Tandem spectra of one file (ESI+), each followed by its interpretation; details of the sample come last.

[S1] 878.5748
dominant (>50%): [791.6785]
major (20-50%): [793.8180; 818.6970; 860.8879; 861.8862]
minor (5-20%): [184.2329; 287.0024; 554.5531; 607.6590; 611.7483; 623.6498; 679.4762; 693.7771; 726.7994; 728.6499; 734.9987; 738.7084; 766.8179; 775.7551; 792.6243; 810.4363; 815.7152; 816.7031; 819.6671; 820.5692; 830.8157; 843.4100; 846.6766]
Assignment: Ion formula probably C45H85NO13P+. Much of the strong signal is not assigned to this ion. Retention 47.1 min.

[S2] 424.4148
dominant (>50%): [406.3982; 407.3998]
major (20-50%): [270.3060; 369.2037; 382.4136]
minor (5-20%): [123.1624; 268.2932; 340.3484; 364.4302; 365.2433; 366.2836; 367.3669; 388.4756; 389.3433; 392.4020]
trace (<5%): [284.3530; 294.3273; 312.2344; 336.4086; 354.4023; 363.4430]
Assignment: Ion formula probably C27H54NO2+. Retention 47.2 min.

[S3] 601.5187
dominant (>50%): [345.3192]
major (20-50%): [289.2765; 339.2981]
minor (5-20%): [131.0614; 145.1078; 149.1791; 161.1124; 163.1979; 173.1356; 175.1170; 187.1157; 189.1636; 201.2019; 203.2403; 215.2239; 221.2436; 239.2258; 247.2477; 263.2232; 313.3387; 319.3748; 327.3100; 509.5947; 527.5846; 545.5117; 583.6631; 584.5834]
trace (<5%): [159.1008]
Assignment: The ion is C39H69O4+. This scan alone may not settle the call. Retention 47.3 min.

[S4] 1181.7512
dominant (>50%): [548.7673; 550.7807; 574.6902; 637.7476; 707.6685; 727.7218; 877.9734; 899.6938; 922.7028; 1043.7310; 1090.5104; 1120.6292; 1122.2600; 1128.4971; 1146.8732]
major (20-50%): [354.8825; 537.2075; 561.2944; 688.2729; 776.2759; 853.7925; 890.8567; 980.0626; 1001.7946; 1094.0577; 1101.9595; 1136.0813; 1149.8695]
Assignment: Ion formula probably C59H109N2O21+. This scan alone may not settle the call. Retention 47.6 min.

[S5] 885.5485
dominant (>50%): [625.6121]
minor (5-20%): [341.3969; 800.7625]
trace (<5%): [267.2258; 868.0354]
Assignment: The ion is C47H82O13P+. This scan alone may not settle the call. Retention 47.7 min.

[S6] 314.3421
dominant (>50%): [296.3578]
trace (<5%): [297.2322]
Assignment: Ion formula probably C20H44NO+. This scan alone may not settle the call. Retention 48.7 min.

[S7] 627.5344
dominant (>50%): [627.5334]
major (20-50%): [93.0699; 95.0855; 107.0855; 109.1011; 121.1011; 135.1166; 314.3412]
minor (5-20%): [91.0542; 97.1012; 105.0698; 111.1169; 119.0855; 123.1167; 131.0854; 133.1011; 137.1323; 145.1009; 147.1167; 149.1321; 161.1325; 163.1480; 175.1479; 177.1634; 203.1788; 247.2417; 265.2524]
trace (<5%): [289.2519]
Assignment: Ion formula probably C41H71O4+. Retention 48.9 min.
Peaks:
  m/z 627.5334 C41H71O4+ (precursor)
  m/z 289.2519 C20H33O+
  m/z 265.2524 C18H33O+
  m/z 247.2417 C18H31+
  m/z 203.1788 C15H23+
  m/z 177.1634 C13H21+
  m/z 175.1479 C13H19+
  m/z 163.1480 C12H19+
  m/z 161.1325 C12H17+
  m/z 149.1321 C11H17+
  m/z 147.1167 C11H15+
  m/z 145.1009 C11H13+
  m/z 137.1323 C10H17+
  m/z 135.1166 C10H15+
  m/z 133.1011 C10H13+
  m/z 131.0854 C10H11+
  m/z 123.1167 C9H15+
  m/z 121.1011 C9H13+
  m/z 119.0855 C9H11+
  m/z 111.1169 C8H15+
  m/z 109.1011 C8H13+
  m/z 107.0855 C8H11+
  m/z 105.0698 C8H9+
  m/z 97.1012 C7H13+
  m/z 95.0855 C7H11+
  m/z 93.0699 C7H9+
  m/z 91.0542 C7H7+

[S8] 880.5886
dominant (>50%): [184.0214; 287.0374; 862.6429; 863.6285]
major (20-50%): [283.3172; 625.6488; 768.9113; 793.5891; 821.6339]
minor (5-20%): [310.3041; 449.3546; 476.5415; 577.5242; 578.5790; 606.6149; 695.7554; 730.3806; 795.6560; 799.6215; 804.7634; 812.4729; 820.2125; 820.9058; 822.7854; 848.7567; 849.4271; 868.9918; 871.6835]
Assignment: Ion formula probably C45H87NO13P+. Retention 49.5 min.

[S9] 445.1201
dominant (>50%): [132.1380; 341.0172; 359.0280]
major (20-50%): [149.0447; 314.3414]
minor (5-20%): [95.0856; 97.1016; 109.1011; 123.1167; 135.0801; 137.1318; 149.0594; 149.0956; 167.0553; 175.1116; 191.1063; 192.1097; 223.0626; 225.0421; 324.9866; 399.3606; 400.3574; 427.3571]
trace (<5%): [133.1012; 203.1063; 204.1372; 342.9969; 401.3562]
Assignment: Likely siloxane background ion. Retention 49.5 min.

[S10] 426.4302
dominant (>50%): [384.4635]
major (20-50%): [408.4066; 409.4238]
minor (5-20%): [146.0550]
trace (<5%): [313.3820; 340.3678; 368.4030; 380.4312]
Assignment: The ion is C27H56NO2+. This scan alone may not settle the call. Much of the strong signal is not assigned to this ion. Retention 50.0 min.

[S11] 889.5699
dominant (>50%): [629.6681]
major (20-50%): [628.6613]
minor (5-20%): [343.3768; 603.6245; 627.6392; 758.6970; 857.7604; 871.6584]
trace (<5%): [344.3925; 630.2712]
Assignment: Ion formula probably C47H84O13P+. The selected precursor is its M+2 isotope peak. Retention 50.3 min.

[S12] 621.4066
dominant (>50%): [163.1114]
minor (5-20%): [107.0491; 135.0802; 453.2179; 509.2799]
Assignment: Candidate ion formulas, none certain: C39H58O4P+ 0.22. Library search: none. Retention 50.3 min.

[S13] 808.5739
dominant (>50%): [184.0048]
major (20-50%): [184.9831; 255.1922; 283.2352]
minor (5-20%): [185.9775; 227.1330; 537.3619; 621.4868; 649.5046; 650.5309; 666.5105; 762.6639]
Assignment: Ion formula probably C42H83NO11P+. This scan alone may not settle the call. Much of the strong signal is not assigned to this ion. Retention 51.0 min.

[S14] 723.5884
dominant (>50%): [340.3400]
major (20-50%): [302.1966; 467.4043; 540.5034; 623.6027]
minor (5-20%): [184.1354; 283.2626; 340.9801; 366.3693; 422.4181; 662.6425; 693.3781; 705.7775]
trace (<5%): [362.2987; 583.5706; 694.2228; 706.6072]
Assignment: Ion formula probably C42H79N2O7+. This scan alone may not settle the call. Retention 51.1 min.

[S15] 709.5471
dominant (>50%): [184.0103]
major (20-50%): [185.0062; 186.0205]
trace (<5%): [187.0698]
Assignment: Ion formula probably C37H78N2O8P+. This scan alone may not settle the call. Retention 51.4 min.

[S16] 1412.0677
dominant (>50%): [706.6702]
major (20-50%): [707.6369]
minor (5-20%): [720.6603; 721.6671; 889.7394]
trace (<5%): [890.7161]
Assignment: The ion is C76H153N2O16P2+. Another ion of the same compound would help confirm this. Much of the strong signal is not assigned to this ion. Retention 51.5 min.

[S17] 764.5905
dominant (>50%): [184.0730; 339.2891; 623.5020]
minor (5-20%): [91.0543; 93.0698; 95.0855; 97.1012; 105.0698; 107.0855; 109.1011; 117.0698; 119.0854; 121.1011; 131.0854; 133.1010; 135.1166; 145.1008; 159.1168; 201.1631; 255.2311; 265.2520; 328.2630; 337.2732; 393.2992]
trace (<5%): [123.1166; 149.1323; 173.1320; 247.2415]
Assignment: By mass alone: 159.1168 C12H15+, 145.1008 C11H13+, 135.1166 C10H15+, 133.1010 C10H13+, 131.0854 C10H11+, 121.1011 C9H13+, 119.0854 C9H11+, 117.0698 C9H9+, 109.1011 C8H13+, 107.0855 C8H11+, 105.0698 C8H9+, 97.1012 C7H13+, 95.0855 C7H11+, 93.0698 C7H9+, 91.0543 C7H7+. Formula: undetermined. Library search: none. Retention 51.8 min.

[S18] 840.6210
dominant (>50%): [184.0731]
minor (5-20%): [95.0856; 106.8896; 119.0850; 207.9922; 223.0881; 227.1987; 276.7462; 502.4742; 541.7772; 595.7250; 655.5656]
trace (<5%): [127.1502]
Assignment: By mass alone: 119.0850 C9H11+, 95.0856 C7H11+. Formula: undetermined. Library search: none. Retention 52.9 min.

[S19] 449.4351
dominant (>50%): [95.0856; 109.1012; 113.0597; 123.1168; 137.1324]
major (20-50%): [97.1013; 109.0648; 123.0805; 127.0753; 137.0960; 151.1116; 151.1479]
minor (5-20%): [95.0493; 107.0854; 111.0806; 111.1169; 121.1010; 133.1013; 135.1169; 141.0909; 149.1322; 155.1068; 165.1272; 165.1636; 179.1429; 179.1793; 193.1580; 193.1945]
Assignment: Candidate ion formulas, none certain: C30H57O2+ 0.76. Under C30H57O2+: fragments: 193.1945 C14H25+, 193.1580 C13H21O+, 179.1793 C13H23+, 179.1429 C12H19O+, 165.1636 C12H21+, 165.1272 C11H17O+, 155.1068 C9H15O2+, 151.1479 C11H19+, 151.1116 C10H15O+, 149.1322 C11H17+, 141.0909 C8H13O2+, 137.1324 C10H17+, 137.0960 C9H13O+, 135.1169 C10H15+, 133.1013 C10H13+, 127.0753 C7H11O2+, 123.1168 C9H15+, 123.0805 C8H11O+, 121.1010 C9H13+, 113.0597 C6H9O2+, 111.1169 C8H15+, 111.0806 C7H11O+, 109.1012 C8H13+, 109.0648 C7H9O+, 107.0854 C8H11+, 97.1013 C7H13+, 95.0856 C7H11+, 95.0493 C6H7O+. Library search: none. Retention 53.5 min.

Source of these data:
Source: Homo sapiens
Instrument: LTQ Orbitrap Velos
Preparation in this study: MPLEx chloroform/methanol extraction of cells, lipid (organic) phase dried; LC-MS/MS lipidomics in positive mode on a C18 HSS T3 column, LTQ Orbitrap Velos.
Material: primary lung fibroblasts
Time: 36 h
Method: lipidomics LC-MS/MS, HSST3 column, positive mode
Treatment: mock infection (control)
Data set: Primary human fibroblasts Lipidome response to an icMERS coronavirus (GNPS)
